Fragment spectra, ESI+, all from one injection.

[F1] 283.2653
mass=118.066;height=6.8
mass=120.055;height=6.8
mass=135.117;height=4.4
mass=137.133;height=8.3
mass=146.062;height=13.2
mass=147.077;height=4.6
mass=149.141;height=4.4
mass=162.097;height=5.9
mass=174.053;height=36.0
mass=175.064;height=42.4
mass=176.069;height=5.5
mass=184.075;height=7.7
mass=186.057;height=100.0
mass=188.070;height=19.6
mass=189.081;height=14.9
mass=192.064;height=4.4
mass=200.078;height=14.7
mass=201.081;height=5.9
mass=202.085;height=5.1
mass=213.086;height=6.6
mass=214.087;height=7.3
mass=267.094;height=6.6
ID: Tentative composition C18H35O2+. A better scan would help confirm this. Much of the strong signal is not assigned to this ion. It comes off at 388 s.

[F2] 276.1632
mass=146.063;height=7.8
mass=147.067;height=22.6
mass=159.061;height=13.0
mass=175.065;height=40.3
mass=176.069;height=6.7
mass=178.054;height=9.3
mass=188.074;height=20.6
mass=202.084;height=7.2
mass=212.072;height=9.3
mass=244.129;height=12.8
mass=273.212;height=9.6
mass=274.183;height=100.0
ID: Tentative composition C16H22NO3+. A better scan would help confirm this. Much of the strong signal is not assigned to this ion. It comes off at 399 s.

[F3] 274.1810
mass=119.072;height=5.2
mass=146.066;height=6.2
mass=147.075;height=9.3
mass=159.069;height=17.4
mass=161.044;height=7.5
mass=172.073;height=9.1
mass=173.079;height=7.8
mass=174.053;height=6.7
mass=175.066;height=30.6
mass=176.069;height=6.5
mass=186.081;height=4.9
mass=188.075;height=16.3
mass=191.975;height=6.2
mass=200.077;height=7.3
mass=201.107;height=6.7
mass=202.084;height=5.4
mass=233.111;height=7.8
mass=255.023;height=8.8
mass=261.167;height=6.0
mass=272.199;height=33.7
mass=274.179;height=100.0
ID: Tentative composition C17H24NO2+. A better scan would help confirm this. It comes off at 378 s.

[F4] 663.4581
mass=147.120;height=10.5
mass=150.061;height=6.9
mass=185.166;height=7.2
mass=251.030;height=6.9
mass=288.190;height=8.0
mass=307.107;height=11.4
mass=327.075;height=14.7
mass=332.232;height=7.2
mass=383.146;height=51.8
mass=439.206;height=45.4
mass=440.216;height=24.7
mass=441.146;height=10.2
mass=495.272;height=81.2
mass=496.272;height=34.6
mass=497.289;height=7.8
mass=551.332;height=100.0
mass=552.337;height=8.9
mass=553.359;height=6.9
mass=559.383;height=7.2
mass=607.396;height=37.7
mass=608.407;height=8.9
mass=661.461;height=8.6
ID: Tentatively Tris(2,4-di-tert-butylphenyl)phosphate, CC(C)(C)c1ccc(OP(=O)(Oc2ccc(C(C)(C)C)cc2C(C)(C)C)Oc2ccc(C(C)(C)C)cc2C(C)(C)C)c(C(C)(C)C)c1 (C42H63O4P, [M+H]+). Class: Organic phosphoric acids and derivatives. (p = 0.63). It comes off at 440 s.
Annotated peaks: 607.396 = C38H56O4P+ (loss of C4H8) | 551.332 = C34H48O4P+ | 495.272 = C30H40O4P+ | 439.206 = C26H32O4P+ | 327.075 = C18H16O4P+ | 307.107 = C16H20O4P+
Possible structures for C42H63O4P [M+H]+ (probability): Tris(2,4-di-tert-butylphenyl)phosphate, CC(C)(C)c1ccc(OP(=O)(Oc2ccc(C(C)(C)C)cc2C(C)(C)C)Oc2ccc(C(C)(C)C)cc2C(C)(C)C)c(C(C)(C)C)c1: 63% | something else: 37%

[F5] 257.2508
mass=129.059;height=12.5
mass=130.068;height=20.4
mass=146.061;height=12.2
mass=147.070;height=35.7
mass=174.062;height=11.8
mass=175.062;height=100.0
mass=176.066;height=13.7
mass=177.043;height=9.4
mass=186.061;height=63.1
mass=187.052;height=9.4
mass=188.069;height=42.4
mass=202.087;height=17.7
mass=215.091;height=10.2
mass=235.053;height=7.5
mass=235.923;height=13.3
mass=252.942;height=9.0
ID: Tentative composition C16H33O2+. A better scan would help confirm this. Much of the strong signal is not assigned to this ion. It comes off at 384 s.

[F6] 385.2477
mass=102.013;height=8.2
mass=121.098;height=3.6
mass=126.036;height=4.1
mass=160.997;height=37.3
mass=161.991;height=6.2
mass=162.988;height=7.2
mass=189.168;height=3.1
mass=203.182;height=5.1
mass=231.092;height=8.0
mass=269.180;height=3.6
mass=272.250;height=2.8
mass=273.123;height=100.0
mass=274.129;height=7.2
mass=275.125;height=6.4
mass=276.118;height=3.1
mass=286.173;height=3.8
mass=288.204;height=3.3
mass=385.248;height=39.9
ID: Ion C19H37N4S2+, likely [M+H]+ of C19H36N4S2; structure open. A better scan would help confirm this. (p = 0.85). It comes off at 436 s.
Annotated peaks: 385.248 = precursor | 273.123 = C11H21N4S2+ | 203.182 = C12H27S+
Possible structures for C19H36N4S2 [M+H]+ (probability): 6-(dioctylamino)-1H-1,3,5-triazine-2,4-dithione, CCCCCCCCN(CCCCCCCC)c1nc(=S)[nH]c(=S)[nH]1: 14% | 4,6-bis(octylsulfanyl)-1,3,5-triazin-2-amine, CCCCCCCCSc1nc(N)nc(SCCCCCCCC)n1: 6% | 6-[bis(2-ethylhexyl)amino]-1H-1,3,5-triazine-2,4-dithione, CCCCC(CC)CN(CC(CC)CCCC)c1nc(=S)[nH]c(=S)[nH]1: 5% | something else: 75%

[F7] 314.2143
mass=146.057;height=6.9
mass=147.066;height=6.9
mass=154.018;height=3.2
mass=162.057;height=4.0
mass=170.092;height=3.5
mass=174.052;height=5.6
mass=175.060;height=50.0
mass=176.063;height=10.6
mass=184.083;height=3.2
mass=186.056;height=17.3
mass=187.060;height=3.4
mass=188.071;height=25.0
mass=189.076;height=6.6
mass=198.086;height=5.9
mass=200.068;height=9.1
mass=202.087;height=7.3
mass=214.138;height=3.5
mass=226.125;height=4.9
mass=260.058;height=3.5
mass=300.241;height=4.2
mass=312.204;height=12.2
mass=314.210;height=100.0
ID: Reads as metal adduct ion. (p = 0.77). It comes off at 415 s.

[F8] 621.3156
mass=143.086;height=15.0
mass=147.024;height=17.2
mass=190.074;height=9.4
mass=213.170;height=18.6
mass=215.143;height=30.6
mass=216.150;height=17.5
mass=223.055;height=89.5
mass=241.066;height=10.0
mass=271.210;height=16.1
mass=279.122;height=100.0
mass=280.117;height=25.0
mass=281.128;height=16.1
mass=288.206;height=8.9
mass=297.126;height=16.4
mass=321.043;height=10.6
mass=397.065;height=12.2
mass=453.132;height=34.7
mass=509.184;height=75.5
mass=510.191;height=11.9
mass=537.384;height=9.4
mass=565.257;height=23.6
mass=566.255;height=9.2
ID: Ion C33H51O7P2+, likely [M+H]+ of C33H50O7P2; structure open. A better scan would help confirm this. (p = 0.70). It comes off at 424 s.
Annotated peaks: 509.184 = C25H35O7P2+ | 215.143 = C15H19O+ | 143.086 = C11H11+

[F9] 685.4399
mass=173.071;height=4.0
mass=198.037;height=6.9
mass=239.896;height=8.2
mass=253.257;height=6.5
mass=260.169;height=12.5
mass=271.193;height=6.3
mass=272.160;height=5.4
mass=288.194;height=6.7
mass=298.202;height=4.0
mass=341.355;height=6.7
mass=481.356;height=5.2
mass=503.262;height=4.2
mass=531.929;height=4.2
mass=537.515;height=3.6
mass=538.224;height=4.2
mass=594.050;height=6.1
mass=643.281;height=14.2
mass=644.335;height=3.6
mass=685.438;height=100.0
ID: Tentative composition C42H63NaO4P+. Another ion of the same compound would help confirm this. It comes off at 430 s.

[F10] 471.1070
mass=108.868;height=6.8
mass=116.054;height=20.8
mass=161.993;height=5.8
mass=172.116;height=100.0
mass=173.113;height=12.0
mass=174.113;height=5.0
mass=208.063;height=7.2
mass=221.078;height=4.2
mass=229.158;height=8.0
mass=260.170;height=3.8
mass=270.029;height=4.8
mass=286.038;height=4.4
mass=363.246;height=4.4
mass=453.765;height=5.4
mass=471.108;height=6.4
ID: Tentative composition C26H16N4NaO4+. Another ion of the same compound would help confirm this. It comes off at 409 s.

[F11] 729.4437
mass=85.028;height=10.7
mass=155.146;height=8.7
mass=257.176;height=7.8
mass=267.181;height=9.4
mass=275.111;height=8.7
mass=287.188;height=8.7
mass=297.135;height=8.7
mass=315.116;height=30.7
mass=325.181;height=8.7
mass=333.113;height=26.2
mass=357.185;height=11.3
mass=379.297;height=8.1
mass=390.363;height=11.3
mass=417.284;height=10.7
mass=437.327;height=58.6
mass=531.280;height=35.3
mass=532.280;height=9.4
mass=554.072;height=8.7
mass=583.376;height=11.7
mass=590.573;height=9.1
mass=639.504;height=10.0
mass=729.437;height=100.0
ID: Ion C36H66NaO13+, likely [M+Na]+ of C36H66O13; structure open. A better scan would help confirm this. (p = 0.78). It comes off at 353 s.
Annotated peaks: 729.437 = precursor | 583.376 = C30H56NaO9+ | 297.135 = C15H21O6+ | 287.188 = C15H27O5+ | 267.181 = C12H27O6+ | 257.176 = C14H25O4+ | 85.028 = C4H5O2+
Possible structures for C36H66O13 [M+Na]+ (probability): CCCCCCCCCC(CC(=O)O)OC(=O)CC(CCCCCCCCC)OC1OC(C)C(O)C(O)C1OC1OC(C)C(O)C(O)C1O: 35% | something else: 65%

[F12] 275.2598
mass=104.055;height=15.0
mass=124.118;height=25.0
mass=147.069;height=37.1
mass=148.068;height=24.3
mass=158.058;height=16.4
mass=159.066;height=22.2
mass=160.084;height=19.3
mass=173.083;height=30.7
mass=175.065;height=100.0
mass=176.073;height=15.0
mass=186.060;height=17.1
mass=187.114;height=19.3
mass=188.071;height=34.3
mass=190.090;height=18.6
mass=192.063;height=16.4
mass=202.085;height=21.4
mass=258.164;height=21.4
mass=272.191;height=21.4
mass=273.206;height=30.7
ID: Tentative composition C16H35O3+. Another ion of the same compound would help confirm this. It comes off at 384 s.

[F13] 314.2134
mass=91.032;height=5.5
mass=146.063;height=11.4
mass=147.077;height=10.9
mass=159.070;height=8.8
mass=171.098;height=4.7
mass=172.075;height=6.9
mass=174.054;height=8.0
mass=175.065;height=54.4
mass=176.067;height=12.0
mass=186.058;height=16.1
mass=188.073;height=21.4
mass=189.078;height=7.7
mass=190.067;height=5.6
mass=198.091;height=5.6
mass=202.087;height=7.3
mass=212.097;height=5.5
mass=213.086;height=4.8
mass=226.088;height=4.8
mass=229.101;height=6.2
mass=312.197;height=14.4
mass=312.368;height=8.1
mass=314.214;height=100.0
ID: Ion C20H28NO2+, likely [M+H]+ of C20H27NO2; structure open. Much of the strong signal is not assigned to this ion. It comes off at 386 s.

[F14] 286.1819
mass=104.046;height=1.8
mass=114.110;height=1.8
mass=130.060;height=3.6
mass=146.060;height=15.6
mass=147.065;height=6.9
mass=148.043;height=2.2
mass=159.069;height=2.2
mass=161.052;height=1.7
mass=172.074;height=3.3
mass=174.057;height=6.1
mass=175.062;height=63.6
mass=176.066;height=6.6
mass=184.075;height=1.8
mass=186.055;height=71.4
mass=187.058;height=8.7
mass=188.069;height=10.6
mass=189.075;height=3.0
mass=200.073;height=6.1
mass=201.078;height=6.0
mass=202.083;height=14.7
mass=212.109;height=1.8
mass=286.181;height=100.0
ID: Likely calcium adduct ion: CaC15H29NNa+. (p = 0.79). It comes off at 438 s.

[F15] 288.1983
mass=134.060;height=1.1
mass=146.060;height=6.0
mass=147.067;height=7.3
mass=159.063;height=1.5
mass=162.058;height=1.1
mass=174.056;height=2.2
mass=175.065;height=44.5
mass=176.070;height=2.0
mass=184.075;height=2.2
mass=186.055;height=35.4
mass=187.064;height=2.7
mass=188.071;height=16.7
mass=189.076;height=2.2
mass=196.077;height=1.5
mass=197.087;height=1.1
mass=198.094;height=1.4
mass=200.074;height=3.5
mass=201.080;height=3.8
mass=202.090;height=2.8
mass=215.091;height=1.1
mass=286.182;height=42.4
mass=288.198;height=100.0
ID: Likely calcium adduct ion: CaC17H30N+. (p = 0.56). It comes off at 404 s.

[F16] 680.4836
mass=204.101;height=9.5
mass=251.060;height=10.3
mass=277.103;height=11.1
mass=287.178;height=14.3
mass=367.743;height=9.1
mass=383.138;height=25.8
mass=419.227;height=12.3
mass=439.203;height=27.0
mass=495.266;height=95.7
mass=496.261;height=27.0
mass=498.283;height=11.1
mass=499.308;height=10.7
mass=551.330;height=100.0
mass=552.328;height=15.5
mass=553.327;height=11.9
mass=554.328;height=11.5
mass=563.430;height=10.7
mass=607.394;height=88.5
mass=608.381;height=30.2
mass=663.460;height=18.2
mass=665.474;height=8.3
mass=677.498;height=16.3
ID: Tentative composition C42H67NO4P+. (p = 0.75). It comes off at 443 s.
Annotated peaks: 663.460 = C42H64O4P+ (loss of NH3) | 608.381 = C37H55NO4P+ (loss of C5H12) | 607.394 = C38H56O4P+ (loss of C4H11N) | 563.430 = C41H55O+ | 552.328 = C33H47NO4P+ | 551.330 = C34H48O4P+ | 496.261 = C29H39NO4P+ | 495.266 = C30H40O4P+ | 439.203 = C26H32O4P+ | 383.138 = C22H24O4P+ | 277.103 = C22H13+

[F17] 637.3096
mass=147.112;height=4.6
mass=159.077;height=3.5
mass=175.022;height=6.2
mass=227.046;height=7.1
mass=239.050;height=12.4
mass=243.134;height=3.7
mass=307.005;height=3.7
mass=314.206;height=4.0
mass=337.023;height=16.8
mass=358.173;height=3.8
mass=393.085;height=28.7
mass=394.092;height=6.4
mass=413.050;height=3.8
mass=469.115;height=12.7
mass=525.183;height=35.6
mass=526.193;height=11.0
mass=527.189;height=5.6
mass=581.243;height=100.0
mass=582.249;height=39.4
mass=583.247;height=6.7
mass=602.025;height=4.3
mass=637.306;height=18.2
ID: Tentative composition C23H46N6NaO13+. A better scan would help confirm this. (p = 0.77). It comes off at 376 s.
Annotated peaks: 637.306 = precursor | 581.243 = C19H38N6NaO13+ (loss of C4H8) | 469.115 = C11H22N6NaO13+ | 147.112 = C6H15N2O2+

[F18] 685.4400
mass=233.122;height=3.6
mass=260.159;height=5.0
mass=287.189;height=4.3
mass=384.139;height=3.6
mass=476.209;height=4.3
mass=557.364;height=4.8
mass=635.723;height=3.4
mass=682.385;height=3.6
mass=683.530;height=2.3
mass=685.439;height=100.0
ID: Tentative composition C42H63NaO4P+. Another ion of the same compound would help confirm this. It comes off at 450 s.

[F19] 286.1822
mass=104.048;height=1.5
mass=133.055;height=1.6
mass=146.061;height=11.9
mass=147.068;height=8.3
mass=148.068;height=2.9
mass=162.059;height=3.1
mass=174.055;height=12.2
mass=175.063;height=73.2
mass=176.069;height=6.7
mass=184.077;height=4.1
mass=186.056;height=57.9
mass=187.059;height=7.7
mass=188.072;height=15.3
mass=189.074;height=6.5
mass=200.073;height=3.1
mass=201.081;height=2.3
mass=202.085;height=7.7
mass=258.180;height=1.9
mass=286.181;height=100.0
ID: Likely calcium adduct ion: CaC15H29NNa+. (p = 0.79). It comes off at 386 s.

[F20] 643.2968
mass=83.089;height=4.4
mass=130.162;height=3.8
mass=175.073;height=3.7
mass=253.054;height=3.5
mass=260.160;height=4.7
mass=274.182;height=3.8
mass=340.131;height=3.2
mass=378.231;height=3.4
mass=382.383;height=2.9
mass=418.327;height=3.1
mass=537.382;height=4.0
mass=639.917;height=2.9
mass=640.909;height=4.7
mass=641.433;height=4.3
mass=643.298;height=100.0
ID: The ion is C33H50NaO7P2+. Another ion of the same compound would help confirm this. It comes off at 426 s.

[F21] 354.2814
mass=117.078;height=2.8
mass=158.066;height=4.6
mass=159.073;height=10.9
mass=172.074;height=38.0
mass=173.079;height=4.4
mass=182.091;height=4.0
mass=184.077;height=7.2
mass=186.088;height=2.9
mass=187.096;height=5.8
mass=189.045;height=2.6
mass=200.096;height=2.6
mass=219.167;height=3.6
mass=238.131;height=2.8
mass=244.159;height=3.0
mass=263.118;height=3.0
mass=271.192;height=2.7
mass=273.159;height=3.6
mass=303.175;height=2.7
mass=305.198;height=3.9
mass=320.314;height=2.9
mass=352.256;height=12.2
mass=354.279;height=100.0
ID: The ion is C24H36NO+. A better scan would help confirm this. It comes off at 351 s.

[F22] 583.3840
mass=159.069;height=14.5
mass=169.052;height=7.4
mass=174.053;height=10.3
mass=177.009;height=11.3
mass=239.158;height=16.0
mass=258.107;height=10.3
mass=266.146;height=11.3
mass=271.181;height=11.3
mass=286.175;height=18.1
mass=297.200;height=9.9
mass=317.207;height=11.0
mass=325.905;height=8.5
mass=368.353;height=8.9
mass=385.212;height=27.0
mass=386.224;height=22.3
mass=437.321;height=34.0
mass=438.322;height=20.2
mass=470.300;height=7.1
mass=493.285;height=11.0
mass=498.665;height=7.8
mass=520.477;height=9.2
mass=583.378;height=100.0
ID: Ion C30H56NaO9+, likely [M+Na]+ of C30H56O9; structure open. Class: Fatty Acyls. A better scan would help confirm this. (p = 0.90). It comes off at 378 s.
Annotated peaks: 583.378 = precursor | 437.321 = C24H46NaO5+ | 317.207 = C18H30NaO3+ | 297.200 = C15H30NaO4+
Possible structures for C30H56O9 [M+Na]+ (probability): CCCCCCCCCC(CC(=O)O)OC(=O)CC(CCCCCCCCC)OC1OC(C)C(O)C(O)C1O: 45% | something else: 55%

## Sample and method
Source: Pseudomonas aeruginosa
MS platform: microTOF LC
Sample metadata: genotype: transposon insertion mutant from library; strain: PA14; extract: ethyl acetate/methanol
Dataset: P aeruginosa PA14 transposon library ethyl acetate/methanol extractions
